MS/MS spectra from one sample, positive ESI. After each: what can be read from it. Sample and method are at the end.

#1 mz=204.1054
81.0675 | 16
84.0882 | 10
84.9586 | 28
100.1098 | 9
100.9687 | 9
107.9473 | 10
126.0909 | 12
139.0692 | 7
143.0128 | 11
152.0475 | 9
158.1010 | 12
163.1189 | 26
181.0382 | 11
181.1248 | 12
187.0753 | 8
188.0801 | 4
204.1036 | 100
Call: Best ion formula, uncertain: C9H18NO2S+. This scan alone may not settle the call. Eluted at 2.5 min.

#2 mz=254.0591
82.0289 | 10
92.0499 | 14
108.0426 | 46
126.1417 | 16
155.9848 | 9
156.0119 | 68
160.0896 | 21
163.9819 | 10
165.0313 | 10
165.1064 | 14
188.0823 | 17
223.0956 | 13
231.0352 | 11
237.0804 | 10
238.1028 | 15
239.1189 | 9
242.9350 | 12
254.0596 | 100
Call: Ion C10H12N3O3S+, likely [M+H]+ of C10H11N3O3S; structure open. Eluted at 2.6 min.

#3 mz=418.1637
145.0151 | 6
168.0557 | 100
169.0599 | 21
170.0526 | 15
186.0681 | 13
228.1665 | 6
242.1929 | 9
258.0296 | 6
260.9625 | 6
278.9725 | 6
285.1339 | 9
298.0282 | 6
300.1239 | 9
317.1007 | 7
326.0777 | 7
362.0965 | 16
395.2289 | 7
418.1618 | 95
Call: Best ion formula, uncertain: C19H29ClNO7+. This scan alone may not settle the call. Eluted at 2.6 min.
Peak formulas, by exact mass: 168.0557 = C12H8O+•; 186.0681 = C9H13ClNO+; 418.1618 = C19H29ClNO7+ (precursor)
Candidates for C19H28ClNO7 [M+H]+, with the chance of each: CC(NC(C)(C)C)C(OC1OC(C(=O)O)C(O)C(O)C1O)c1cccc(Cl)c1, p=31%; CC(C(O)c1cccc(Cl)c1)N(C1OC(C(=O)O)C(O)C(O)C1O)C(C)(C)C, p=6%; not listed, p=63%

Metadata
Sample origin: Homo sapiens
Mass spectrometer: maXis 4G
Preparation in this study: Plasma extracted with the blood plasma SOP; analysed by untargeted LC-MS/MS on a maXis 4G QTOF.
Material: blood plasma
Clinical group: liver cirrhosis
Title: Nobel twin study blood plasma
MassIVE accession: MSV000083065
